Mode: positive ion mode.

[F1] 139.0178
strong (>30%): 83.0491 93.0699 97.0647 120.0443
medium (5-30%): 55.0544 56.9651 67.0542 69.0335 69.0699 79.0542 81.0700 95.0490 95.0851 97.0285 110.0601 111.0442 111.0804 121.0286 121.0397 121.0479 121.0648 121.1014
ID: Probably not a sample metabolite as such: calcium adduct ion, CaC4H7N2O+. A better scan would help confirm this. (p = 0.77). Eluted at 370 s.

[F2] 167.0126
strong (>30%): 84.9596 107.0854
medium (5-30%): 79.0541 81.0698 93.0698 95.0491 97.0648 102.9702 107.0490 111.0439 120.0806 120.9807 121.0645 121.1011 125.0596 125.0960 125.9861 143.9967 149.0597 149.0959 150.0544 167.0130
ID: Tentative composition C11H3O2+. Possibly formed in the source. Much of the strong signal is not assigned to this ion. Eluted at 360 s.

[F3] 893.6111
strong (>30%): 269.1896 [C19H25O+] 411.2886 [C27H39O3+] 429.2990 [C27H41O4+] 447.3096 [C27H43O5+]
medium (5-30%): 85.0647 [C5H9O+] 113.0595 [C6H9O2+] 251.1791 [C19H23+] 267.1739 [C19H23O+] 270.1931 281.2257 [C21H29+] 299.2363 [C21H31O+] 353.2468 [C24H33O2+] 371.2574 [C24H35O3+] 393.2781 [C27H37O2+] 412.2919 430.3026 448.3127
weak (<5%): 143.1065 [C8H15O2+] 283.2051 [C20H27O+] 297.2206 [C21H29O+] 375.2676 [C27H35O+] 448.2456
ID: Tentative composition C54H85O10+. (p = 0.56). Eluted at 367 s.

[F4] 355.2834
strong (>30%): 67.0543 [C5H7+] 69.0699 [C5H9+] 81.0698 [C6H9+] 83.0854 [C6H11+] 93.0698 [C7H9+] 95.0854 [C7H11+] 107.0854 [C8H11+] 109.1011 [C8H13+] 121.1010 123.1166 [C9H15+] 135.1167 [C10H15+] 161.1322 [C12H17+] 245.2261 [C18H29+] 263.2366 [C18H31O+ (loss of C3H8O3)] 337.2734 [C21H37O3+ (loss of H2O)]
medium (5-30%): 97.1011 [C7H13+] 119.0854 [C9H11+] 133.1010 [C10H13+] 147.1166 [C11H15+] 149.1323 [C11H17+] 163.1479 [C12H19+] 214.1071
ID: C21H39O4+; most likely C21H38O4 as [M+H]+. No structure assigned. (p = 0.97). Eluted at 372 s.

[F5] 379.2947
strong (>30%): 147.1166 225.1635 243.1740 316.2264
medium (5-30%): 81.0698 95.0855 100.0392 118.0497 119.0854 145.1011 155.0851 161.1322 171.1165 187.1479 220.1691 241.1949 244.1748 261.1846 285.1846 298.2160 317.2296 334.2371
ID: Precursor loses C2H7N to 334.2371. Low-mass fragments fit 171.1165 C13H15+, 161.1322 C12H17+, 155.0851 C12H11+, 147.1166 C11H15+, 145.1011 C11H13+, 119.0854 C9H11+, 118.0497 C4H8NO3+, 100.0392 C4H6NO2+, 95.0855 C7H11+, 81.0698 C6H9+. Formula candidates: C22H39N2O3+, score 0.17. Eluted at 356 s.

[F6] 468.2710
strong (>30%): 450.2607 [C26H37NNaO4+ (loss of H2O)] 468.2717 [C26H39NNaO5+ precursor]
medium (5-30%): 236.0891 [C10H15NNaO4+] 262.1412 [C13H21NNaO3+] 427.2839 451.2642
weak (<5%): 84.0792 95.0839 97.0631 107.0836 166.0837 [C7H13NNaO2+] 218.0788 [C10H13NNaO3+] 234.0733 252.0838 255.1715 [C16H24NaO+] 257.1876 267.1741 273.1822 [C16H26NaO2+] 406.2724 [C25H37NNaO2+ (loss of CH2O3)] 409.2725 428.2866 432.2514
ID: C26H39NNaO5+; most likely C26H39NO5 as [M+Na]+. No structure assigned. (p = 0.83). Eluted at 367 s.

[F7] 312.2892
strong (>30%): 86.0599 [C4H8NO+] 294.2787 [C19H36NO+ (loss of H2O)]
medium (5-30%): 55.0545 [C4H7+] 56.0497 [C3H6N+] 57.0701 [C4H9+] 67.0543 [C5H7+] 69.0699 [C5H9+] 79.0542 [C6H7+] 81.0698 [C6H9+] 83.0854 [C6H11+] 91.0541 [C7H7+] 93.0698 [C7H9+] 95.0854 [C7H11+] 97.1011 [C7H13+] 105.0698 [C8H9+] 107.0854 [C8H11+] 109.1011 [C8H13+] 133.1011 [C10H13+] 147.1166 [C11H15+] 264.2683 [C18H34N+ (loss of CH4O2)] 276.2683 [C19H34N+ (loss of 2 H2O)] 295.2820
ID: Tentatively the lipid SPB 19:2;O2 (C19H37NO2, [M+H]+). (p = 0.88). Eluted at 364 s.

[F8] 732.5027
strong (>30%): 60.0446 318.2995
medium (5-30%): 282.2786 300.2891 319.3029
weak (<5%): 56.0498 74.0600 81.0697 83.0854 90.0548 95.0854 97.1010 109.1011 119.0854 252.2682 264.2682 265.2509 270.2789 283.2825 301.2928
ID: Formula candidates: C42H70NO9+, score 0.66. If right, neutral C42H69NO9, [M+H]+. Assuming C42H70NO9+: main product ions: 318.2995 C18H40NO3+, 300.2891 C18H38NO2+, 282.2786 C18H36NO+, 60.0446 C2H6NO+. Eluted at 358 s.

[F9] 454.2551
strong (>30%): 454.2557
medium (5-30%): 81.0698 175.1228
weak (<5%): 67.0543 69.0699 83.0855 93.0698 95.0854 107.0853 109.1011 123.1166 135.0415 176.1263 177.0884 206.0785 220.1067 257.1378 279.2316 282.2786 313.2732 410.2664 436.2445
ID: Precursor loses H2O to 436.2445, CO2 to 410.2664. Low-mass fragments fit 123.1166 C9H15+, 109.1011 C8H13+, 107.0853 C8H11+, 95.0854 C7H11+, 83.0855 C6H11+, 81.0698 C6H9+, 69.0699 C5H9+, 67.0543 C5H7+. Eluted at 374 s.

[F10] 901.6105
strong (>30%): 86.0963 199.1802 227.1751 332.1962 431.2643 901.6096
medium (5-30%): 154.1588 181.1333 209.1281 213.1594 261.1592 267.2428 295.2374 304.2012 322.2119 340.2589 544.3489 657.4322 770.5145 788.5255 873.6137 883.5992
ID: Precursor loses H2O to 883.5992. Low-mass fragments fit 154.1588 C10H20N+, 86.0963 C5H12N+. Commonly read as 86.0963 (leucine or isoleucine immonium), though other structures fit. Eluted at 372 s.

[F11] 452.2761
strong (>30%): 452.2767 [C26H39NNaO4+ precursor]
medium (5-30%): 236.0890 [C10H15NNaO4+] 434.2666 [C26H37NNaO3+ (loss of H2O)]
weak (<5%): 69.0698 [C5H9+] 81.0698 [C6H9+] 85.0647 [C5H9O+] 93.0698 [C7H9+] 95.0854 [C7H11+] 107.0854 [C8H11+] 109.1012 [C8H13+] 161.1323 [C12H17+] 253.1949 [C19H25+] 254.1984 255.2010 257.1873 [C16H26NaO+] 269.1897 [C19H25O+] 271.2056 [C19H27O+] 272.2087 273.2121 380.2196 [C22H31NNaO3+ (loss of C4H8O)] 433.3228 435.2666
ID: Likely Antibiotic PF 1052, CCC(C)C1C(=O)C(=C(O)C2C3C(C)CC(C)CC3C=CC2C2(C)OC2C)C(=O)N1C or a close isomer (C26H39NO4, [M+Na]+). (p = 0.78). Eluted at 358 s.
Candidates for C26H39NO4 [M+Na]+, with the chance of each: 40% Antibiotic PF 1052, CCC(C)C1C(=O)C(=C(O)C2C3C(C)CC(C)CC3C=CC2C2(C)OC2C)C(=O)N1C | 4% C=C(C(C)O)C1C=CC2CC(C)CC(C)C2C1C(O)=C1C(=O)C(C(C)CC)N(C)C1=O | 3% Myceliothermophin F, CC=C(C)C1C(C)=CC2(C)CC(C)(O)CCC2C1C(=O)C1=CC(O)(CC(C)C)NC1=O | 53% something else

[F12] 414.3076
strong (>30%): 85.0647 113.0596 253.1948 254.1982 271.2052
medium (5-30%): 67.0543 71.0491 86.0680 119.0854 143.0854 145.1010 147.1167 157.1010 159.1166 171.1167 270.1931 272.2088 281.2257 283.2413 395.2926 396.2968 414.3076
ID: Tentative composition C27H41O3+. What was isolated is the M+1 isotope of that ion. (p = 0.50). Eluted at 366 s.

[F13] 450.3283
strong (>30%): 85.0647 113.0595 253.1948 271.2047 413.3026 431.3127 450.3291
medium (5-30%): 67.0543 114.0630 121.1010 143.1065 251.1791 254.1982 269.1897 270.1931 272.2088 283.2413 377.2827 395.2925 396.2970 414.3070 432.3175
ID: Low-mass fragments fit 143.1065 C8H15O2+, 113.0595 C6H9O2+, 85.0647 C5H9O+, 67.0543 C5H7+. Eluted at 369 s.

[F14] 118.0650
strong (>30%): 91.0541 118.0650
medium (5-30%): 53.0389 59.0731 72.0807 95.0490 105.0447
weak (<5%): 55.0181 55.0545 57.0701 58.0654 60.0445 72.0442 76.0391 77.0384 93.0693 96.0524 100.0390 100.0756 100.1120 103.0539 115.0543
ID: Tentative composition C8H8N+. Eluted at 368 s.

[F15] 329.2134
strong (>30%): 55.0545 [C4H7+] 67.0543 [C5H7+] 69.0699 [C5H9+] 71.0491 [C4H7O+] 74.0600 79.0542 [C6H7+] 81.0698 [C6H9+] 83.0854 [C6H11+] 93.0698 [C7H9+] 95.0854 [C7H11+] 97.0105 [C5H5S+] 107.0854 [C8H11+] 109.1011 [C8H13+] 133.0681 [C6H13OS+] 141.0731 [C8H13S+] 151.0574 [C9H11S+] 155.0887 [C9H15S+] 187.0785 [C9H15O2S+] 205.0890 [C9H17O3S+] 293.1917 310.2372 311.2036 [C18H31O2S+ (loss of H2O)]
ID: Tentative composition C18H33O3S+. The call may need more than this one scan. (p = 0.55). Eluted at 367 s.

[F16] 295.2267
strong (>30%): 67.0543 [C5H7+] 69.0699 [C5H9+] 81.0698 [C6H9+] 83.0854 [C6H11+] 86.0599 93.0698 [C7H9+] 95.0854 [C7H11+] 109.1011 [C8H13+] 277.2161 [C18H29O2+ (loss of H2O)]
medium (5-30%): 55.0545 [C4H7+] 71.0855 [C5H11+] 79.0542 [C6H7+] 97.1011 [C7H13+] 105.0698 [C8H9+] 107.0854 [C8H11+] 109.0647 [C7H9O+] 121.1011 133.1010 [C10H13+] 137.0596 [C8H9O2+] 147.1167 [C11H15+] 151.1116 [C10H15O+] 167.1428 [C11H19O+]
ID: Composition C18H31O3+; not identified further. (p = 1.00). Eluted at 370 s.

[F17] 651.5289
strong (>30%): 60.0446 [C2H6NO+] 318.2997 [C18H40NO3+]
medium (5-30%): 282.2788 [C18H36NO+] 300.2892 [C18H38NO2+] 316.2264 [C20H30NO2+] 319.3032
weak (<5%): 56.0498 67.0544 69.0699 74.0600 81.0698 83.0854 95.0854 109.1011 147.1167 225.1635 243.1742 [C17H23O+] 264.2680 270.2791 283.2825 301.2927 334.2375
ID: Tentative composition C38H71N2O6+. (p = 0.82). Eluted at 357 s.

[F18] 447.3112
strong (>30%): 85.0647 [C5H9O+] 113.0596 [C6H9O2+] 214.1071 269.1897 [C19H25O+] 411.2884 [C27H39O3+ (loss of 2 H2O)] 428.2791 429.2984 [C27H41O4+ (loss of H2O)] 447.3109 [C27H43O5+ precursor]
medium (5-30%): 67.0543 [C5H7+] 95.0491 [C6H7O+] 159.1166 [C12H15+] 170.1174 182.1174 251.1791 267.1742 270.1930 281.2256 [C21H29+] 299.2364 [C21H31O+] 371.2562 393.2785 [C27H37O2+ (loss of 3 H2O)] 410.2703 430.3029
ID: Tentative composition C27H43O5+. (p = 0.77). Eluted at 373 s.

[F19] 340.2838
strong (>30%): 62.0602 [C2H8NO+] 299.1980 322.2734 [C20H36NO2+ (loss of H2O)] 340.2845 [C20H38NO3+ precursor]
medium (5-30%): 67.0543 [C5H7+] 71.0855 [C5H11+] 81.0698 [C6H9+] 95.0854 [C7H11+] 99.0803 [C6H11O+] 105.0697 [C8H9+] 107.0854 [C8H11+] 109.1010 [C8H13+] 121.1010 147.1167 [C11H15+] 161.1323 [C12H17+] 162.1356 242.2118 [C14H28NO2+ (loss of C6H10O)] 262.1882 269.1898 299.2363 304.1981 323.2763
ID: C20H38NO3+; most likely C20H37NO3 as [M+H]+. No structure assigned. (p = 0.90). Eluted at 366 s.

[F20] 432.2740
strong (>30%): 85.0647 [C5H9O+] 113.0596 [C6H9O2+] 253.1949 [C19H25+] 271.2054 [C19H27O+] 413.3020 414.3066 432.2727 [C25H38NO5+ precursor]
medium (5-30%): 95.0854 [C7H11+] 107.0855 [C8H11+] 109.1011 [C8H13+] 119.0854 [C9H11+] 121.1011 159.1167 [C12H15+] 161.1324 [C12H17+] 200.0916 [C9H14NO4+] 214.1072 [C10H16NO4+] 215.1108 215.1791 [C16H23+] 254.1984 269.1898 [C19H25O+] 272.2089 395.2932
ID: Composition C25H38NO5+; not identified further. (p = 0.99). Eluted at 371 s.

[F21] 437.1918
strong (>30%): 437.1925 [C24H30NaO6+ precursor]
medium (5-30%): 303.1198 [C15H20NaO5+]
weak (<5%): 81.0698 [C6H9+] 95.0855 [C7H11+] 170.1178 222.0735 257.1878 [C16H26NaO+] 259.0937 [C13H16NaO4+] 304.1225 392.2179 396.2169 420.2527
ID: C24H30NaO6+; most likely C24H30O6 as [M+Na]+. No structure assigned. A better scan would help confirm this. (p = 0.91). Eluted at 374 s.
Candidates for C24H30O6 [M+Na]+, with the chance of each: 21% Dimethyldibenzylidene sorbitol, Cc1ccc(C2OC3COC(c4ccc(C)c(C)c4)OC3C(C(O)CO)O2)cc1C | 5% CCc1ccc(C2OC3COC(c4ccc(CC)cc4)OC3C(C(O)CO)O2)cc1 | 4% Cc1ccc(C2OC3COC(c4ccc(C)cc4C)OC3C(C(O)CO)O2)c(C)c1 | 4% Cc1ccc(C2OCC(C3OC(c4ccc(C)c(C)c4)OC3C(O)CO)O2)cc1C | 66% something else

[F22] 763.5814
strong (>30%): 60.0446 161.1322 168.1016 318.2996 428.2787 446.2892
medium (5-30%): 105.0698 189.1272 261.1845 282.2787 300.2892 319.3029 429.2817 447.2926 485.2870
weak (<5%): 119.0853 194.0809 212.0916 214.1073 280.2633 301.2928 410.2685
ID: Low-mass fragments fit 161.1322 C12H17+, 105.0698 C8H9+, 60.0446 C2H6NO+. Eluted at 356 s.

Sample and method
Organism or sample type: Alternaria
Instrument: Q Exactive
Extract: ethyl acetate
Method: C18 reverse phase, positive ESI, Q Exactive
Material: fungal culture extract
Time: 3 weeks
Project: Chemical and Genetic Fungal Diversity
Accession: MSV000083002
